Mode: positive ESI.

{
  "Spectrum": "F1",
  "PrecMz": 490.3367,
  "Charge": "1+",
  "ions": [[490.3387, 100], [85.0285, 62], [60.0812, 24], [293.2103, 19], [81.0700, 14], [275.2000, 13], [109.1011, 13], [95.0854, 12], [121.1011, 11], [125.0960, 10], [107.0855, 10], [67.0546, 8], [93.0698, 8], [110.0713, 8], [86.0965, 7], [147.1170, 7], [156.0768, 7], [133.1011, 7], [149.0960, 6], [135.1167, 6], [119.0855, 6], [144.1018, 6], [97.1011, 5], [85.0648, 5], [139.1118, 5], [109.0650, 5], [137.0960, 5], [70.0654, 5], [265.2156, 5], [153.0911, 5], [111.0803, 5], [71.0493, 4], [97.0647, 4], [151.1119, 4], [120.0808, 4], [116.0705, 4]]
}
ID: A weak lead: CAR 18:1;O4, C25H47NO8, [M+H]+. (p = 0.85). Observed at 2.6 min.
Peaks:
- m/z 490.3387 C25H48NO8+ precursor
- m/z 265.2156 C17H29O2+
- m/z 153.0911 C9H13O2+
- m/z 151.1119 C10H15O+
- m/z 149.0960 C10H13O+
- m/z 147.1170 C11H15+
- m/z 144.1018 C7H14NO2+
- m/z 139.1118 C9H15O+
- m/z 137.0960 C9H13O+
- m/z 135.1167 C10H15+
- m/z 133.1011 C10H13+
- m/z 125.0960 C8H13O+
- m/z 121.1011 C9H13+
- m/z 120.0808 C8H10N+
- m/z 119.0855 C9H11+
- m/z 116.0705 C5H10NO2+
- m/z 111.0803 C7H11O+
- m/z 109.1011 C8H13+
- m/z 109.0650 C7H9O+
- m/z 107.0855 C8H11+
- m/z 97.1011 C7H13+
- m/z 97.0647 C6H9O+
- m/z 95.0854 C7H11+
- m/z 93.0698 C7H9+
- m/z 86.0965 C5H12N+
- m/z 85.0648 C5H9O+
- m/z 85.0285 C4H5O2+
- m/z 81.0700 C6H9+
- m/z 71.0493 C4H7O+
- m/z 70.0654 C4H8N+
- m/z 67.0546 C5H7+
- m/z 60.0812 C3H10N+

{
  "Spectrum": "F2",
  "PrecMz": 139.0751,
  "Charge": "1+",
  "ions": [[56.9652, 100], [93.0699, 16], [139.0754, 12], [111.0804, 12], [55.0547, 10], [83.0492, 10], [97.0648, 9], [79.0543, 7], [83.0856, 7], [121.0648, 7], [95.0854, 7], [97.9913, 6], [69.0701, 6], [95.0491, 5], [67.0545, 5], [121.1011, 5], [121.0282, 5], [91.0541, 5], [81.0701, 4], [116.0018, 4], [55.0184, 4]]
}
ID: The ion is C8H11O2+. May be an in-source fragment. Some main peaks are unassigned, so the spectrum may be mixed. Observed at 2.6 min.

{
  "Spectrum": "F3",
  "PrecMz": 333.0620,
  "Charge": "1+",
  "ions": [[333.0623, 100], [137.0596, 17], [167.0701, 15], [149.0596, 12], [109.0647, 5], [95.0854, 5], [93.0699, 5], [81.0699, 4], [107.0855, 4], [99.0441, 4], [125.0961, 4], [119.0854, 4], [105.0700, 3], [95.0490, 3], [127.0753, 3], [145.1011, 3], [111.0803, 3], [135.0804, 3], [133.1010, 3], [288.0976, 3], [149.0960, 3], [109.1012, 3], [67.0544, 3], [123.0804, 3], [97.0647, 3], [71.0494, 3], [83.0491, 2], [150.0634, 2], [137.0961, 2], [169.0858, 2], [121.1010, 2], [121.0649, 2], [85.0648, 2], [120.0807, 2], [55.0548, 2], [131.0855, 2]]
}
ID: [M+Na]+ of C12H14N4O4S, probably Sulfadimethoxine, COc1cc(NS(=O)(=O)c2ccc(N)cc2)nc(OC)n1. Likely class: Benzene and substituted derivatives. Another ion of the same compound would help confirm this. (p = 0.74). Observed at 2.6 min.
Peaks:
- m/z 333.0623 C12H14N4NaO4S+ precursor
- m/z 169.0858 C9H13O3+
- m/z 167.0701 C9H11O3+
- m/z 149.0960 C10H13O+
- m/z 149.0596 C9H9O2+
- m/z 137.0961 C9H13O+
- m/z 137.0596 C8H9O2+
- m/z 135.0804 C9H11O+
- m/z 133.1010 C10H13+
- m/z 131.0855 C10H11+
- m/z 127.0753 C7H11O2+
- m/z 125.0961 C8H13O+
- m/z 123.0804 C8H11O+
- m/z 121.1010 C9H13+
- m/z 121.0649 C8H9O+
- m/z 120.0807 C8H10N+
- m/z 119.0854 C9H11+
- m/z 111.0803 C7H11O+
- m/z 109.1012 C8H13+
- m/z 109.0647 C7H9O+
- m/z 107.0855 C8H11+
- m/z 105.0700 C8H9+
- m/z 99.0441 C5H7O2+
- m/z 97.0647 C6H9O+
- m/z 95.0854 C7H11+
- m/z 95.0490 C6H7O+
- m/z 93.0699 C7H9+
- m/z 85.0648 C5H9O+
- m/z 83.0491 C5H7O+
- m/z 81.0699 C6H9+
- m/z 71.0494 C4H7O+
- m/z 67.0544 C5H7+
- m/z 55.0548 C4H7+

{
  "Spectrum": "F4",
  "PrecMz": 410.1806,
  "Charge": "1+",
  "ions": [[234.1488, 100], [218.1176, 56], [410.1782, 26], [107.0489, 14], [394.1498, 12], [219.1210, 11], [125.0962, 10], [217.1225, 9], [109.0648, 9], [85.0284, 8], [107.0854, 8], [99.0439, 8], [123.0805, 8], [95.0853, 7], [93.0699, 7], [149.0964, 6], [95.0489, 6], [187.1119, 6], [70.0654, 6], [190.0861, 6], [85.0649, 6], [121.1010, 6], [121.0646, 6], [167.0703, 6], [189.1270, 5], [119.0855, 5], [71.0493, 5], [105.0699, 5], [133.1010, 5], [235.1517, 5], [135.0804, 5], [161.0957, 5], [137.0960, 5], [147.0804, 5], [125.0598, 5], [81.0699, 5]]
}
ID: Likely formula C20H27NO8 ([M+H]+, ion C20H28NO8+). (p = 0.80). Observed at 2.6 min.
Peaks:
- m/z 410.1782 C20H28NO8+ precursor
- m/z 394.1498 C19H24NO8+ loss of CH4
- m/z 234.1488 C14H20NO2+
- m/z 218.1176 C13H16NO2+
- m/z 217.1225 C14H17O2+
- m/z 190.0861 C11H12NO2+
- m/z 189.1270 C13H17O+
- m/z 187.1119 C13H15O+
- m/z 167.0703 C9H11O3+
- m/z 161.0957 C11H13O+
- m/z 149.0964 C10H13O+
- m/z 147.0804 C10H11O+
- m/z 137.0960 C9H13O+
- m/z 135.0804 C9H11O+
- m/z 133.1010 C10H13+
- m/z 125.0962 C8H13O+
- m/z 125.0598 C7H9O2+
- m/z 123.0805 C8H11O+
- m/z 121.1010 C9H13+
- m/z 121.0646 C8H9O+
- m/z 119.0855 C9H11+
- m/z 109.0648 C7H9O+
- m/z 107.0854 C8H11+
- m/z 107.0489 C7H7O+
- m/z 105.0699 C8H9+
- m/z 99.0439 C5H7O2+
- m/z 95.0853 C7H11+
- m/z 95.0489 C6H7O+
- m/z 93.0699 C7H9+
- m/z 85.0649 C5H9O+
- m/z 85.0284 C4H5O2+
- m/z 81.0699 C6H9+
- m/z 71.0493 C4H7O+
- m/z 70.0654 C4H8N+

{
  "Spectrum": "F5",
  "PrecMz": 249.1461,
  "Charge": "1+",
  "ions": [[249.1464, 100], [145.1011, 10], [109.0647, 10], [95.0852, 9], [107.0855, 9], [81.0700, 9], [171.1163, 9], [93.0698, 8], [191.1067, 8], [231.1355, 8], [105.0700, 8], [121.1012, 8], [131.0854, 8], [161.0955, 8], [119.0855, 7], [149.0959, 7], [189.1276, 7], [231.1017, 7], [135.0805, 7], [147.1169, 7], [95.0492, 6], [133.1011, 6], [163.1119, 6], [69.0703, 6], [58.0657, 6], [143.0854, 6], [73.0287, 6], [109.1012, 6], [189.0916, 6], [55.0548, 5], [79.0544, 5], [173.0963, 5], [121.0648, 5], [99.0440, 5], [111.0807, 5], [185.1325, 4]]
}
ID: Tentative composition C13H22NaO3+. (p = 0.56). Observed at 2.6 min.
Peaks:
- m/z 249.1464 C13H22NaO3+ precursor
- m/z 231.1355 C13H20NaO2+ loss of H2O
- m/z 189.1276 C13H17O+ loss of H5NaO2
- m/z 171.1163 C13H15+ loss of H7NaO3
- m/z 163.1119 C11H15O+ loss of C2H7NaO2
- m/z 161.0955 C11H13O+ loss of C2H9NaO2
- m/z 149.0959 C10H13O+
- m/z 147.1169 C11H15+
- m/z 145.1011 C11H13+
- m/z 143.0854 C11H11+
- m/z 135.0805 C9H11O+
- m/z 133.1011 C10H13+
- m/z 131.0854 C10H11+
- m/z 121.1012 C9H13+
- m/z 121.0648 C8H9O+
- m/z 119.0855 C9H11+
- m/z 111.0807 C7H11O+
- m/z 109.1012 C8H13+
- m/z 109.0647 C7H9O+
- m/z 107.0855 C8H11+
- m/z 105.0700 C8H9+
- m/z 99.0440 C5H7O2+
- m/z 95.0852 C7H11+
- m/z 95.0492 C6H7O+
- m/z 93.0698 C7H9+
- m/z 81.0700 C6H9+
- m/z 79.0544 C6H7+
- m/z 73.0287 C3H5O2+
- m/z 69.0703 C5H9+
- m/z 55.0548 C4H7+

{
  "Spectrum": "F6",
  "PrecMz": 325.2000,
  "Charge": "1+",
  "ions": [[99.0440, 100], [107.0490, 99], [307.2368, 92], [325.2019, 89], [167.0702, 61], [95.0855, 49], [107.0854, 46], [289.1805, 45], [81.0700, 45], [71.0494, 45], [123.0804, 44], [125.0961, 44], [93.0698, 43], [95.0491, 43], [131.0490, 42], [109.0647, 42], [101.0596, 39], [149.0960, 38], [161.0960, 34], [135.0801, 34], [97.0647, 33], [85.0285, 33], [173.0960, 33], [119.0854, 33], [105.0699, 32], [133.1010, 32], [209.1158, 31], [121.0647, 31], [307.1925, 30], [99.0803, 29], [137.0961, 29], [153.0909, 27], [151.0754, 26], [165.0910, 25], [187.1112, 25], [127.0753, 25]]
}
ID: Tentative composition C18H29O5+. This scan alone may not settle the call. (p = 0.78). Observed at 2.6 min.
Peaks:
- m/z 325.2019 C18H29O5+ precursor
- m/z 289.1805 C18H25O3+ loss of 2 H2O
- m/z 173.0960 C12H13O+
- m/z 167.0702 C9H11O3+
- m/z 165.0910 C10H13O2+
- m/z 161.0960 C11H13O+
- m/z 153.0909 C9H13O2+
- m/z 151.0754 C9H11O2+
- m/z 149.0960 C10H13O+
- m/z 137.0961 C9H13O+
- m/z 135.0801 C9H11O+
- m/z 133.1010 C10H13+
- m/z 131.0490 C9H7O+
- m/z 127.0753 C7H11O2+
- m/z 125.0961 C8H13O+
- m/z 123.0804 C8H11O+
- m/z 121.0647 C8H9O+
- m/z 119.0854 C9H11+
- m/z 109.0647 C7H9O+
- m/z 107.0854 C8H11+
- m/z 107.0490 C7H7O+
- m/z 105.0699 C8H9+
- m/z 101.0596 C5H9O2+
- m/z 99.0803 C6H11O+
- m/z 99.0440 C5H7O2+
- m/z 97.0647 C6H9O+
- m/z 95.0855 C7H11+
- m/z 95.0491 C6H7O+
- m/z 93.0698 C7H9+
- m/z 85.0285 C4H5O2+
- m/z 81.0700 C6H9+
- m/z 71.0494 C4H7O+

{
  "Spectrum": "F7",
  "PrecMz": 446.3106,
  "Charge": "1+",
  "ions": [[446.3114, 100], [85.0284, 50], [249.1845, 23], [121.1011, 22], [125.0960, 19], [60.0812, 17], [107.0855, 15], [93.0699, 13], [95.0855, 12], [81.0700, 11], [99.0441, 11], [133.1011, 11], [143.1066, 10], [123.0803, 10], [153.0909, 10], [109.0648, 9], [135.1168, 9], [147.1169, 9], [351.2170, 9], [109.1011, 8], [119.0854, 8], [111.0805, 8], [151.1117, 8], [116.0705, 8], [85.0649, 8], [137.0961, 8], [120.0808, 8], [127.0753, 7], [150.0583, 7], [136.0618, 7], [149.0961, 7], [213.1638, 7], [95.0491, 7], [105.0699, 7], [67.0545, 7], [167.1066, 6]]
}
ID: A weak lead: CAR 16:1;O3, C23H43NO7, [M+H]+. (p = 0.82). Observed at 2.7 min.
Peaks:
- m/z 446.3114 C23H44NO7+ precursor
- m/z 351.2170 C20H31O5+ loss of C3H13NO2
- m/z 213.1638 C16H21+
- m/z 167.1066 C10H15O2+
- m/z 153.0909 C9H13O2+
- m/z 151.1117 C10H15O+
- m/z 149.0961 C10H13O+
- m/z 147.1169 C11H15+
- m/z 143.1066 C8H15O2+
- m/z 137.0961 C9H13O+
- m/z 135.1168 C10H15+
- m/z 133.1011 C10H13+
- m/z 127.0753 C7H11O2+
- m/z 125.0960 C8H13O+
- m/z 123.0803 C8H11O+
- m/z 121.1011 C9H13+
- m/z 120.0808 C8H10N+
- m/z 119.0854 C9H11+
- m/z 116.0705 C5H10NO2+
- m/z 111.0805 C7H11O+
- m/z 109.1011 C8H13+
- m/z 109.0648 C7H9O+
- m/z 107.0855 C8H11+
- m/z 105.0699 C8H9+
- m/z 99.0441 C5H7O2+
- m/z 95.0855 C7H11+
- m/z 95.0491 C6H7O+
- m/z 93.0699 C7H9+
- m/z 85.0649 C5H9O+
- m/z 85.0284 C4H5O2+
- m/z 81.0700 C6H9+
- m/z 67.0545 C5H7+
- m/z 60.0812 C3H10N+

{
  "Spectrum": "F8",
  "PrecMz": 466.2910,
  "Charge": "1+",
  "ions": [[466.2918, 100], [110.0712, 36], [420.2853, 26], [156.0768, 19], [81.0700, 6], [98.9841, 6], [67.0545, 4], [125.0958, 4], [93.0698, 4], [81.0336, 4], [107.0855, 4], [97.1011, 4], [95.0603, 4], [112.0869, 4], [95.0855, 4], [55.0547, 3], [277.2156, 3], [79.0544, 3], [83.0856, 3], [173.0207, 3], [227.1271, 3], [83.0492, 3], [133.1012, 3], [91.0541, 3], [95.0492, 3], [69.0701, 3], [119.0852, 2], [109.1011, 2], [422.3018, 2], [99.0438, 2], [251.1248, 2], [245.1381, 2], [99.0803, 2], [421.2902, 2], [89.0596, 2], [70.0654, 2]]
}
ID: Tentative composition C24H40N3O6+. (p = 0.64). Observed at 2.7 min.
Peaks:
- m/z 466.2918 C24H40N3O6+ precursor
- m/z 422.3018 C23H40N3O4+ loss of CO2
- m/z 420.2853 C23H38N3O4+ loss of CH2O2
- m/z 277.2156 C18H29O2+
- m/z 245.1381 C12H21O5+
- m/z 227.1271 C12H19O4+
- m/z 156.0768 C6H10N3O2+
- m/z 133.1012 C10H13+
- m/z 125.0958 C8H13O+
- m/z 119.0852 C9H11+
- m/z 112.0869 C5H10N3+
- m/z 110.0712 C5H8N3+
- m/z 109.1011 C8H13+
- m/z 107.0855 C8H11+
- m/z 99.0803 C6H11O+
- m/z 99.0438 C5H7O2+
- m/z 97.1011 C7H13+
- m/z 95.0855 C7H11+
- m/z 95.0603 C5H7N2+
- m/z 95.0492 C6H7O+
- m/z 93.0698 C7H9+
- m/z 91.0541 C7H7+
- m/z 83.0856 C6H11+
- m/z 83.0492 C5H7O+
- m/z 81.0700 C6H9+
- m/z 81.0336 C5H5O+
- m/z 79.0544 C6H7+
- m/z 70.0654 C4H8N+
- m/z 69.0701 C5H9+
- m/z 67.0545 C5H7+
- m/z 55.0547 C4H7+

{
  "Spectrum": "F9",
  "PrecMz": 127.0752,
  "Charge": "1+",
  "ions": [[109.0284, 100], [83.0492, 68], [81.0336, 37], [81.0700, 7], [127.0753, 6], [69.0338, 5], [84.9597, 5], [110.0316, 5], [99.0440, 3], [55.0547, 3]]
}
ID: The ion is C7H11O2+. (p = 1.00). Observed at 2.7 min.
Peaks:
- m/z 127.0753 C7H11O2+ precursor
- m/z 83.0492 C5H7O+ loss of C2H4O
- m/z 81.0700 C6H9+ loss of CH2O2
- m/z 81.0336 C5H5O+ loss of C2H6O
- m/z 69.0338 C4H5O+ loss of C3H6O

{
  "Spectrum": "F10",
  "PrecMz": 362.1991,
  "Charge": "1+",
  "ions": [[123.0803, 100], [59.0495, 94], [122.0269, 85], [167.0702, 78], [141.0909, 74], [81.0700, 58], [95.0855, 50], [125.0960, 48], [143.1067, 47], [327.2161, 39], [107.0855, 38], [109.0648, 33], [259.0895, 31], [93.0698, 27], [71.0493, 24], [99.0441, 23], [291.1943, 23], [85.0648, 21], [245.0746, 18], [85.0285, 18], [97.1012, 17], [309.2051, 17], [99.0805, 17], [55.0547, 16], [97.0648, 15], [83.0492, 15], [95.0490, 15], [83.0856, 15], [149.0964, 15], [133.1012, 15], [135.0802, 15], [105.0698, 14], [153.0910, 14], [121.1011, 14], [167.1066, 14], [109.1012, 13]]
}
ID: Tentative composition C17H32NO5S+. (p = 0.57). Observed at 2.7 min.
Peaks:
- m/z 167.1066 C10H15O2+
- m/z 167.0702 C9H11O3+
- m/z 153.0910 C9H13O2+
- m/z 149.0964 C10H13O+
- m/z 143.1067 C8H15O2+
- m/z 141.0909 C8H13O2+
- m/z 135.0802 C9H11O+
- m/z 133.1012 C10H13+
- m/z 125.0960 C8H13O+
- m/z 123.0803 C8H11O+
- m/z 122.0269 C3H8NO2S+
- m/z 121.1011 C9H13+
- m/z 109.1012 C8H13+
- m/z 109.0648 C7H9O+
- m/z 107.0855 C8H11+
- m/z 105.0698 C8H9+
- m/z 99.0805 C6H11O+
- m/z 99.0441 C5H7O2+
- m/z 97.1012 C7H13+
- m/z 97.0648 C6H9O+
- m/z 95.0855 C7H11+
- m/z 95.0490 C6H7O+
- m/z 93.0698 C7H9+
- m/z 85.0648 C5H9O+
- m/z 85.0285 C4H5O2+
- m/z 83.0856 C6H11+
- m/z 83.0492 C5H7O+
- m/z 81.0700 C6H9+
- m/z 71.0493 C4H7O+
- m/z 59.0495 C3H7O+
- m/z 55.0547 C4H7+

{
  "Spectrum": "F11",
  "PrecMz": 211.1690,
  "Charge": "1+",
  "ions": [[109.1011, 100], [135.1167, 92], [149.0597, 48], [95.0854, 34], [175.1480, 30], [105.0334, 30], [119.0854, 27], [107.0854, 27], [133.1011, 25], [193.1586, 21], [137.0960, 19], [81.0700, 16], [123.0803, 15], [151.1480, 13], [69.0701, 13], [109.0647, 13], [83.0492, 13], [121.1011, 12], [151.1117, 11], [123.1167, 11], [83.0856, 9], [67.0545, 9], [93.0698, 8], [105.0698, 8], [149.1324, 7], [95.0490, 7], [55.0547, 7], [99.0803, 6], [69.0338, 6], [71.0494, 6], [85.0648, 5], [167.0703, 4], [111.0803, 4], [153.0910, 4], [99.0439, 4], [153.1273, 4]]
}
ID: Likely formula C13H22O2 ([M+H]+, ion C13H23O2+). (p = 0.83). Observed at 2.7 min.
Peaks:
- m/z 193.1586 C13H21O+ loss of H2O
- m/z 175.1480 C13H19+ loss of 2 H2O
- m/z 153.0910 C9H13O2+ loss of C4H10
- m/z 151.1480 C11H19+ loss of C2H4O2
- m/z 151.1117 C10H15O+ loss of C3H8O
- m/z 149.1324 C11H17+ loss of C2H6O2
- m/z 137.0960 C9H13O+ loss of C4H10O
- m/z 135.1167 C10H15+ loss of C3H8O2
- m/z 133.1011 C10H13+ loss of C3H10O2
- m/z 123.1167 C9H15+ loss of C4H8O2
- m/z 123.0803 C8H11O+ loss of C5H12O
- m/z 121.1011 C9H13+ loss of C4H10O2
- m/z 111.0803 C7H11O+
- m/z 109.1011 C8H13+
- m/z 109.0647 C7H9O+
- m/z 107.0854 C8H11+
- m/z 105.0698 C8H9+
- m/z 99.0803 C6H11O+
- m/z 95.0854 C7H11+
- m/z 95.0490 C6H7O+
- m/z 93.0698 C7H9+
- m/z 85.0648 C5H9O+
- m/z 83.0856 C6H11+
- m/z 83.0492 C5H7O+
- m/z 81.0700 C6H9+
- m/z 71.0494 C4H7O+
- m/z 69.0701 C5H9+
- m/z 69.0338 C4H5O+
- m/z 67.0545 C5H7+
- m/z 55.0547 C4H7+

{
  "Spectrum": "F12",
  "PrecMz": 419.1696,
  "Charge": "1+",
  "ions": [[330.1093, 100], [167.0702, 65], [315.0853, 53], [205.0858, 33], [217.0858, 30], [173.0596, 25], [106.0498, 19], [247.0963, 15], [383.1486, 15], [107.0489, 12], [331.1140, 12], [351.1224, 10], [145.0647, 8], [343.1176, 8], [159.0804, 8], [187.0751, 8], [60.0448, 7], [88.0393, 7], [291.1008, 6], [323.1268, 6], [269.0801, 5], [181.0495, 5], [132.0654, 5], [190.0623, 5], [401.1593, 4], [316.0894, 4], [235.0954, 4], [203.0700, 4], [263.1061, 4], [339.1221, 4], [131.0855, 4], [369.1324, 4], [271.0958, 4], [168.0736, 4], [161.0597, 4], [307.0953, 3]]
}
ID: Tentatively syringaresinol, COc1cc(C2OCC3C(c4cc(OC)c(O)c(OC)c4)OCC23)cc(OC)c1O (C22H26O8, [M+H]+). (p = 0.66). Observed at 2.7 min.
Peaks:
- m/z 401.1593 C22H25O7+ loss of H2O
- m/z 383.1486 C22H23O6+ loss of 2 H2O
- m/z 351.1224 C21H19O5+ loss of CH8O3
- m/z 343.1176 C19H19O6+ loss of C3H8O2
- m/z 330.1093 C18H18O6+•
- m/z 323.1268 C20H19O4+ loss of C2H8O4
- m/z 315.0853 C17H15O6+
- m/z 291.1008 C19H15O3+
- m/z 269.0801 C16H13O4+
- m/z 247.0963 C14H15O4+
- m/z 235.0954 C13H15O4+
- m/z 217.0858 C13H13O3+
- m/z 205.0858 C12H13O3+
- m/z 203.0700 C12H11O3+
- m/z 187.0751 C12H11O2+
- m/z 181.0495 C9H9O4+
- m/z 173.0596 C11H9O2+
- m/z 167.0702 C9H11O3+
- m/z 159.0804 C11H11O+
- m/z 145.0647 C10H9O+
- m/z 107.0489 C7H7O+
Candidates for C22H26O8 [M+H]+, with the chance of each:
- syringaresinol, COc1cc(C2OCC3C(c4cc(OC)c(O)c(OC)c4)OCC23)cc(OC)c1O, p=66%
- not listed, p=34%

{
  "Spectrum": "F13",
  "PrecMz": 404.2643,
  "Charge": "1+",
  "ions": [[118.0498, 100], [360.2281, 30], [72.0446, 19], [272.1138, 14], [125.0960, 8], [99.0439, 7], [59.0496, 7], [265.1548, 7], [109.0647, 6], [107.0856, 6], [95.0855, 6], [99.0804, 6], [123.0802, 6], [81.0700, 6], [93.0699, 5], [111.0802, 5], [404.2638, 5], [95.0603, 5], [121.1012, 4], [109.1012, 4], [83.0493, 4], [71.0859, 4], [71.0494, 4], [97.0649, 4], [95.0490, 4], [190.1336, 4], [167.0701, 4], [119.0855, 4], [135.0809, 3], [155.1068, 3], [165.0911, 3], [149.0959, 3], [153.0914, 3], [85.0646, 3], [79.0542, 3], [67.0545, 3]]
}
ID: Tentative composition C20H38NO7+. Another ion of the same compound would help confirm this. (p = 0.73). Observed at 2.7 min.
Peaks:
- m/z 404.2638 C20H38NO7+ precursor
- m/z 125.0960 C8H13O+
- m/z 123.0802 C8H11O+
- m/z 121.1012 C9H13+
- m/z 118.0498 C4H8NO3+
- m/z 111.0802 C7H11O+
- m/z 109.1012 C8H13+
- m/z 109.0647 C7H9O+
- m/z 107.0856 C8H11+
- m/z 99.0804 C6H11O+
- m/z 99.0439 C5H7O2+
- m/z 95.0855 C7H11+
- m/z 93.0699 C7H9+
- m/z 81.0700 C6H9+
- m/z 72.0446 C3H6NO+
- m/z 59.0496 C3H7O+

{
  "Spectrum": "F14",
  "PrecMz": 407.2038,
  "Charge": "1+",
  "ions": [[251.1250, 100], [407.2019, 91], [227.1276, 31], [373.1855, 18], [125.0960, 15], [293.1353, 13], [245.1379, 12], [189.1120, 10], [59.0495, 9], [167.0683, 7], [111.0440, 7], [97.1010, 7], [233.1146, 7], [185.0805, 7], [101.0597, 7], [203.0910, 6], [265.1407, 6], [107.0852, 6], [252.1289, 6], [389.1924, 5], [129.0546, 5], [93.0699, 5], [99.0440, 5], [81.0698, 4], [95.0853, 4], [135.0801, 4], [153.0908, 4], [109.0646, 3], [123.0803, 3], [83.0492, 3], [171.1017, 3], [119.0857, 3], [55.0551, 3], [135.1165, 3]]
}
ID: Likely formula C20H32O7 ([M+Na]+, ion C20H32NaO7+). (p = 0.78). Observed at 2.7 min.
Peaks:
- m/z 407.2019 C20H32NaO7+ precursor
- m/z 389.1924 C20H30NaO6+ loss of H2O
- m/z 293.1353 C14H22NaO5+
- m/z 265.1407 C13H22NaO4+
- m/z 251.1250 C12H20NaO4+
- m/z 245.1379 C12H21O5+
- m/z 233.1146 C12H18NaO3+
- m/z 227.1276 C12H19O4+
- m/z 203.0910 C9H15O5+
- m/z 189.1120 C9H17O4+
- m/z 185.0805 C9H13O4+
- m/z 167.0683 C7H12NaO3+
- m/z 129.0546 C6H9O3+
- m/z 125.0960 C8H13O+
- m/z 111.0440 C6H7O2+
- m/z 107.0852 C8H11+
- m/z 101.0597 C5H9O2+
- m/z 99.0440 C5H7O2+
- m/z 97.1010 C7H13+
- m/z 93.0699 C7H9+
- m/z 81.0698 C6H9+
- m/z 59.0495 C3H7O+

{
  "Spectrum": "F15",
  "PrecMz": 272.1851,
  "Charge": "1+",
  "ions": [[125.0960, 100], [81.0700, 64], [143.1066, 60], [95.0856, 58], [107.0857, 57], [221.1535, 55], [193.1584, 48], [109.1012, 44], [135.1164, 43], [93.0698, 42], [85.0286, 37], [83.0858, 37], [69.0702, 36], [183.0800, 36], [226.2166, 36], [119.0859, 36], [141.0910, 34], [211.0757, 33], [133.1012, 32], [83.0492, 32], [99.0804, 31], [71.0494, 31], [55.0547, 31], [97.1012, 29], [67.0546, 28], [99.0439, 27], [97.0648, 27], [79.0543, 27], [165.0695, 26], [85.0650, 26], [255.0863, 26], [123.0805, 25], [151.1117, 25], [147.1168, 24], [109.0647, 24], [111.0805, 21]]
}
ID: Likely formula C14H22O4 ([M+NH4]+, ion C14H26NO4+). (p = 0.87). Observed at 2.8 min.
Peaks:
- m/z 193.1584 C13H21O+ loss of CH5NO3
- m/z 151.1117 C10H15O+
- m/z 147.1168 C11H15+
- m/z 143.1066 C8H15O2+
- m/z 141.0910 C8H13O2+
- m/z 135.1164 C10H15+
- m/z 133.1012 C10H13+
- m/z 125.0960 C8H13O+
- m/z 123.0805 C8H11O+
- m/z 119.0859 C9H11+
- m/z 111.0805 C7H11O+
- m/z 109.1012 C8H13+
- m/z 109.0647 C7H9O+
- m/z 107.0857 C8H11+
- m/z 99.0804 C6H11O+
- m/z 99.0439 C5H7O2+
- m/z 97.1012 C7H13+
- m/z 97.0648 C6H9O+
- m/z 95.0856 C7H11+
- m/z 93.0698 C7H9+
- m/z 85.0650 C5H9O+
- m/z 85.0286 C4H5O2+
- m/z 83.0858 C6H11+
- m/z 83.0492 C5H7O+
- m/z 81.0700 C6H9+
- m/z 79.0543 C6H7+
- m/z 71.0494 C4H7O+
- m/z 69.0702 C5H9+
- m/z 67.0546 C5H7+
- m/z 55.0547 C4H7+

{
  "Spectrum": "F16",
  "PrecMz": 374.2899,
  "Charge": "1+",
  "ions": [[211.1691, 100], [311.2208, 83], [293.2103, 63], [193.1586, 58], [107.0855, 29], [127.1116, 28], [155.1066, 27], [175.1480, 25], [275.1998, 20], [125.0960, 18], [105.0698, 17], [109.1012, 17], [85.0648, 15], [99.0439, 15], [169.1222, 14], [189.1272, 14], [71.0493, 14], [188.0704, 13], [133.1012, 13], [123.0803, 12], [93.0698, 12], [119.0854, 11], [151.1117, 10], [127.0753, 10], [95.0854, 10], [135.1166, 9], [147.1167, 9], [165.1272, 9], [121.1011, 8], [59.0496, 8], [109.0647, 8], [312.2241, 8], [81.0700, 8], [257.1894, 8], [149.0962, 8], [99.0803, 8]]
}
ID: Tentative composition C20H40NO5+. This scan alone may not settle the call. (p = 0.85). Observed at 2.8 min.
Peaks:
- m/z 311.2208 C18H31O4+ loss of C2H9NO
- m/z 293.2103 C18H29O3+ loss of C2H11NO2
- m/z 275.1998 C18H27O2+ loss of C2H13NO3
- m/z 257.1894 C18H25O+
- m/z 211.1691 C13H23O2+
- m/z 193.1586 C13H21O+
- m/z 189.1272 C13H17O+
- m/z 175.1480 C13H19+
- m/z 169.1222 C10H17O2+
- m/z 165.1272 C11H17O+
- m/z 155.1066 C9H15O2+
- m/z 151.1117 C10H15O+
- m/z 149.0962 C10H13O+
- m/z 147.1167 C11H15+
- m/z 135.1166 C10H15+
- m/z 133.1012 C10H13+
- m/z 127.1116 C8H15O+
- m/z 127.0753 C7H11O2+
- m/z 125.0960 C8H13O+
- m/z 123.0803 C8H11O+
- m/z 121.1011 C9H13+
- m/z 119.0854 C9H11+
- m/z 109.1012 C8H13+
- m/z 109.0647 C7H9O+
- m/z 107.0855 C8H11+
- m/z 105.0698 C8H9+
- m/z 99.0803 C6H11O+
- m/z 99.0439 C5H7O2+
- m/z 95.0854 C7H11+
- m/z 93.0698 C7H9+
- m/z 85.0648 C5H9O+
- m/z 81.0700 C6H9+
- m/z 71.0493 C4H7O+
- m/z 59.0496 C3H7O+

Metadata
Source given for the study: environmental samples
Mass spectrometer: Q Exactive
Preparation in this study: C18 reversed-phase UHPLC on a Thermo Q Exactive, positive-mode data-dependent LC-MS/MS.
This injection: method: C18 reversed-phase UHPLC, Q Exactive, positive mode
Title: EMP 500 Metabolomics
